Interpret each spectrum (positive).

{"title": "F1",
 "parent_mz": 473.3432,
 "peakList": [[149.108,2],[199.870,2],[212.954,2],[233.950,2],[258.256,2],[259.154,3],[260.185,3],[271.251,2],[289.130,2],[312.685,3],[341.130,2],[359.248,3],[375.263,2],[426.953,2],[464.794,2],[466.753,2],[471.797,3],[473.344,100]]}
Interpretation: Best ion formula, uncertain: C24H50NaO7+. Another ion of the same compound would help confirm this. RT 7.1 min.

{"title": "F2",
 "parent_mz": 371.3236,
 "peakList": [[105.065,10,"C3H9N2O2+"],[117.945,8],[127.001,9],[135.061,10],[168.219,10],[176.843,9],[257.010,10],[268.189,8],[268.263,100,"C17H34NO+"],[269.268,21],[270.268,8],[311.215,9],[315.228,8],[341.310,8],[351.139,8],[361.754,10],[369.441,8],[371.327,29,"C21H43N2O3+ (precursor)"]]}
Interpretation: Best ion formula, uncertain: C21H43N2O3+. This scan alone may not settle the call. RT 5.7 min.

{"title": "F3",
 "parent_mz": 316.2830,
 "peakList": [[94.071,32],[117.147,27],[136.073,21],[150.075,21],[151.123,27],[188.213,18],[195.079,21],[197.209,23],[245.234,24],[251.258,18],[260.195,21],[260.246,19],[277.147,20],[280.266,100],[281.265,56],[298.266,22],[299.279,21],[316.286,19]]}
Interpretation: Best ion formula, uncertain: C18H38NO3+. Another ion of the same compound would help confirm this. Much of the strong signal is not assigned to this ion. RT 5.2 min.

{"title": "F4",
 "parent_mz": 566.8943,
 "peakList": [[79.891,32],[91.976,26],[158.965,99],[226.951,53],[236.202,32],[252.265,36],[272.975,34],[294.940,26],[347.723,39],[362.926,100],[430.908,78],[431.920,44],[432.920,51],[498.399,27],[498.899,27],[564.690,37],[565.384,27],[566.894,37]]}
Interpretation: Likely inorganic or metal-containing ion. RT 9.5 min.

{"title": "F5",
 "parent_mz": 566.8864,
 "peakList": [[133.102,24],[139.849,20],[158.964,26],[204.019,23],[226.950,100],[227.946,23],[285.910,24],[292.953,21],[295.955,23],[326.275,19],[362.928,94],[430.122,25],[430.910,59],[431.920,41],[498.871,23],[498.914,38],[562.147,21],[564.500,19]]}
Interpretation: Likely inorganic or metal-containing ion. This scan alone may not settle the call. RT 9.9 min.

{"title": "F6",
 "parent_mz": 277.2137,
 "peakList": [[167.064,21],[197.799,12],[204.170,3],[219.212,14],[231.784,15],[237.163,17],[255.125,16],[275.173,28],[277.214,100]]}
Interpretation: Best ion formula, uncertain: C16H30NaO2+. Another ion of the same compound would help confirm this. RT 7.6 min.

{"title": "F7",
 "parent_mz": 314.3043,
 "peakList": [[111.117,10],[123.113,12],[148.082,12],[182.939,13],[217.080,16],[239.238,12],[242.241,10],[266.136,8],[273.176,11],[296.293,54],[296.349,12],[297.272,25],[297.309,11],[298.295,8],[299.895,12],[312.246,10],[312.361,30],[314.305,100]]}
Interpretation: Best ion formula, uncertain: C19H40NO2+. RT 7.4 min.

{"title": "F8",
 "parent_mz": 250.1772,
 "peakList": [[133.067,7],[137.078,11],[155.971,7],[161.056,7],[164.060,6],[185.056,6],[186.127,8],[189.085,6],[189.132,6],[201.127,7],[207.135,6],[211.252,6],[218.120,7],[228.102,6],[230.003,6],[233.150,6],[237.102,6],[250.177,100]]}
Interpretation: Best ion formula, uncertain: C13H25NNaO2+. Another ion of the same compound would help confirm this. RT 5.0 min.

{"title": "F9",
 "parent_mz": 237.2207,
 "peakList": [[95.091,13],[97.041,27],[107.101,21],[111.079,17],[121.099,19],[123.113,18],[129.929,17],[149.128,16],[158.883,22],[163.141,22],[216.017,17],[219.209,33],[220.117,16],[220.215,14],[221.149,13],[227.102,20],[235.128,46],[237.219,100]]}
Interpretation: Best ion formula, uncertain: C16H29O+. Another ion of the same compound would help confirm this. Much of the strong signal is not assigned to this ion. RT 7.7 min.

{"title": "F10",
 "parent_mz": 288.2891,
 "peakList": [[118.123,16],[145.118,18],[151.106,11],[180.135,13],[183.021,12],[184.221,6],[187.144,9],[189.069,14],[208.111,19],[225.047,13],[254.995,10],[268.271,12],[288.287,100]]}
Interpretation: Best ion formula, uncertain: C17H38NO2+. This scan alone may not settle the call. RT 5.4 min.

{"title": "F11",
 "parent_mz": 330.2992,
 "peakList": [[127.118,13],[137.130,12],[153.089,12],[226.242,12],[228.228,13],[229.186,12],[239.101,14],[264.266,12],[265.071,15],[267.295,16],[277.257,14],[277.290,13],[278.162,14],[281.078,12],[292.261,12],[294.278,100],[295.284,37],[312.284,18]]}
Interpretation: Best ion formula, uncertain: C19H40NO3+. Much of the strong signal is not assigned to this ion. RT 5.5 min.

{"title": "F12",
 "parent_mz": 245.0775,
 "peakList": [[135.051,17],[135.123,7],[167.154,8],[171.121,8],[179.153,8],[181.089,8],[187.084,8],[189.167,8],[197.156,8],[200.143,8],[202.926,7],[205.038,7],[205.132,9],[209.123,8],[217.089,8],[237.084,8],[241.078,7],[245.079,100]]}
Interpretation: Best ion formula, uncertain: C12H14NaO4+. Another ion of the same compound would help confirm this. RT 5.2 min.

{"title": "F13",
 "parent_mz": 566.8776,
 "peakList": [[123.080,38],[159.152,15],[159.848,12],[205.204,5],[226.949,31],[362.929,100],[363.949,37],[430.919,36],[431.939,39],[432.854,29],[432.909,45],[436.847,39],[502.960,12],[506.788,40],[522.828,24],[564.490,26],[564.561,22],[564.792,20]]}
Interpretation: Likely inorganic or metal-containing ion. RT 10.2 min.

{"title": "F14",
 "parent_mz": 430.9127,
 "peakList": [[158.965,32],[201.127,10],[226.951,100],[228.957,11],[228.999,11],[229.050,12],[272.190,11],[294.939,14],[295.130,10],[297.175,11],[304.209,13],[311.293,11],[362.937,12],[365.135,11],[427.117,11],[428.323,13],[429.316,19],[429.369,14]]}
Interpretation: Likely inorganic or metal-containing ion. This scan alone may not settle the call. RT 9.3 min.

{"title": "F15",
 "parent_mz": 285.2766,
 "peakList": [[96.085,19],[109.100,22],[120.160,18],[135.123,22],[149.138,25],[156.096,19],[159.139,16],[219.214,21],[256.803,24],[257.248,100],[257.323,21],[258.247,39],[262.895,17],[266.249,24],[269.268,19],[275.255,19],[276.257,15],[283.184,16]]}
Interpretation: Best ion formula, uncertain: C18H37O2+. This scan alone may not settle the call. Much of the strong signal is not assigned to this ion. RT 9.3 min.

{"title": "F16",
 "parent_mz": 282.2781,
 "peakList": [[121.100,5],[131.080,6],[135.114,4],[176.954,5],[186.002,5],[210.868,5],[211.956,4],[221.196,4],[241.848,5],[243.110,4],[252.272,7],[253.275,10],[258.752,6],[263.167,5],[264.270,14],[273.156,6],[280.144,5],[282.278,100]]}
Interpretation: Best ion formula, uncertain: C18H36NO+. RT 5.9 min.

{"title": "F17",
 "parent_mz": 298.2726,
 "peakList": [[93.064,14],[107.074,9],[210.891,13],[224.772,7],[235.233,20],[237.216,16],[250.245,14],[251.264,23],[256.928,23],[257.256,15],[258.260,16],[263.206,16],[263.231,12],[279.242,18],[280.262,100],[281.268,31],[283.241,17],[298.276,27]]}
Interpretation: Best ion formula, uncertain: C18H36NO2+. This scan alone may not settle the call. Much of the strong signal is not assigned to this ion. RT 5.3 min.

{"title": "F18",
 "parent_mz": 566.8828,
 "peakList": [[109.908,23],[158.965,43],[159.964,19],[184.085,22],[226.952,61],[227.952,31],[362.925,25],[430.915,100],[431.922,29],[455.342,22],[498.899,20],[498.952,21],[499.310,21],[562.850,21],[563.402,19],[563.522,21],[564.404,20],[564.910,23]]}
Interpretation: Likely inorganic or metal-containing ion. RT 9.5 min.

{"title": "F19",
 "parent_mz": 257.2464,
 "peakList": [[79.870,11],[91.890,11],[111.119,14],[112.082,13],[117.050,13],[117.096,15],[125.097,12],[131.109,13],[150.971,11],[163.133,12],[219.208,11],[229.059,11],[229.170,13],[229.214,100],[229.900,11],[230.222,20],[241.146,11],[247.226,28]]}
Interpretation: Best ion formula, uncertain: C16H33O2+. Much of the strong signal is not assigned to this ion. RT 8.7 min.

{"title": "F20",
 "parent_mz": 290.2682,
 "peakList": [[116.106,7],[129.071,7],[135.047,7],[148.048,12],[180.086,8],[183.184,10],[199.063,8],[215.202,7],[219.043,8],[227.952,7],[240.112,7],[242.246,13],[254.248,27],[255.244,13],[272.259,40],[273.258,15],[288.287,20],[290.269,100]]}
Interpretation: Best ion formula, uncertain: C16H36NO3+. RT 5.2 min.

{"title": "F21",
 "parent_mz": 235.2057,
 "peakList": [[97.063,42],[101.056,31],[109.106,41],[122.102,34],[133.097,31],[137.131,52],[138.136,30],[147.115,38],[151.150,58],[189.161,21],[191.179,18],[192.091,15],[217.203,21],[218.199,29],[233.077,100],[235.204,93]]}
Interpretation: Best ion formula, uncertain: C16H27O+. This scan alone may not settle the call. Much of the strong signal is not assigned to this ion. RT 7.2 min.

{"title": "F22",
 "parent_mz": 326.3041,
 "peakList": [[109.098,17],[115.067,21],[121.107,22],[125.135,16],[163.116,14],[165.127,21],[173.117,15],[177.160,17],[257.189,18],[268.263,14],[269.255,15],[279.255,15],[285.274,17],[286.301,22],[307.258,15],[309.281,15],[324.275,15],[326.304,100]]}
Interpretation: Best ion formula, uncertain: C20H40NO2+. Much of the strong signal is not assigned to this ion. RT 7.4 min.

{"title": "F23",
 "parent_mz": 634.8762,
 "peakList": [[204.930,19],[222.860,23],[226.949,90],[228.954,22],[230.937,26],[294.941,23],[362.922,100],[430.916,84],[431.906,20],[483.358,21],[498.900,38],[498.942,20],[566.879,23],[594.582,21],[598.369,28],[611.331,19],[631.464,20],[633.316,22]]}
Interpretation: Likely inorganic or metal-containing ion. RT 9.9 min.

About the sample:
Species: Homo sapiens
Acquired on: maXis
Sample: extract: ethanol-water (1:1); material: skin swab; method: electrospray ionization (positive), C18 reverse phase, maXis Impact; clinical group: healthy
Title: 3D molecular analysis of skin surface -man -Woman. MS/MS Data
